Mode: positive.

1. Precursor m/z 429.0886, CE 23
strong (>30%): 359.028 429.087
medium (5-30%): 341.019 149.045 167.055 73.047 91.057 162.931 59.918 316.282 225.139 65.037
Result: Likely siloxane background ion. Estimated probability 0.95. RT 1561 s.

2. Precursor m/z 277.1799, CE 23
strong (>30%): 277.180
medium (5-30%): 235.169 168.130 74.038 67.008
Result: Tentative composition C17H25O3+. RT 1563 s.

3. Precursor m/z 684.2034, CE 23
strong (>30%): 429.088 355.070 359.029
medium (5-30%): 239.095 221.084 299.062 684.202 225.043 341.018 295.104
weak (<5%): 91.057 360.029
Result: Likely siloxane background ion. Estimated probability 0.95. RT 1565 s.

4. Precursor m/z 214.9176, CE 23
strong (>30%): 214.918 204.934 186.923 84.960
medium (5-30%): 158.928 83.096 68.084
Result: Likely inorganic or metal-containing ion. Estimated probability 0.80. RT 1567 s.

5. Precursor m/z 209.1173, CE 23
strong (>30%): 209.117 [C12H17O3+ precursor] 135.080 [C9H11O+ (C3H6O2 lost)]
medium (5-30%): 202.066
weak (<5%): 190.783 120.012
Result: C12H17O3+; most likely C12H16O3 as [M+H]+. No structure assigned. Estimated probability 0.72. RT 1567 s.
Possible structures for C12H16O3 [M+H]+ (probability): ethyl 2-(4-methoxyphenyl)propanoate, CCOC(=O)C(C)c1ccc(OC)cc1, p=0.10; something else, p=0.90

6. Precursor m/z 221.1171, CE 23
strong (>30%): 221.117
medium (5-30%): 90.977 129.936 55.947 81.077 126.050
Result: Tentative composition C13H17O3+. Possibly formed in the source. RT 1567 s.

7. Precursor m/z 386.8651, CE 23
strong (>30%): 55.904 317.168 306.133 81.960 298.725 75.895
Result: Likely inorganic or metal-containing ion. Estimated probability 0.65. RT 1567 s.

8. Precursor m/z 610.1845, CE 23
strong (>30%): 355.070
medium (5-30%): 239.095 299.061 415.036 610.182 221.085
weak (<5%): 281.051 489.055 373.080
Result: Likely siloxane background ion. Estimated probability 0.95. RT 1568 s.

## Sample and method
Species: Homo sapiens
MS platform: Thermo Orbitrap Exploris 240
Study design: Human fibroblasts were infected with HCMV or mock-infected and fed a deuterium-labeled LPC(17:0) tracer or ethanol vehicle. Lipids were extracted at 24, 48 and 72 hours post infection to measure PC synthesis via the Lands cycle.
This injection: treatment: HCMV infection (TB40/E-GFP); time: 24 hours post infection; material: cultured fibroblast cells; strain: HFF-hTERT fibroblasts
Title: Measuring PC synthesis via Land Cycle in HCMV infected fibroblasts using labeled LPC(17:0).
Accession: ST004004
